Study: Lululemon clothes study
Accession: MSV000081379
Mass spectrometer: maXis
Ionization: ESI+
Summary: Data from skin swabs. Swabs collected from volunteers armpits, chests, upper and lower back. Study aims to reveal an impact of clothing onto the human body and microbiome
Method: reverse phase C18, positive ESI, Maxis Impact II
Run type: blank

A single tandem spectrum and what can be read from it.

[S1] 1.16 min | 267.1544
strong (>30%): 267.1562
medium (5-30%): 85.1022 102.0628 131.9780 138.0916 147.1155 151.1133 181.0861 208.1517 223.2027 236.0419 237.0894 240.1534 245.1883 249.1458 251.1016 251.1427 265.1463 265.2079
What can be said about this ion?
Losses from the precursor: H2O to 249.1458. By mass alone: 85.1022 C6H13+. No confident formula. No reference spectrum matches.
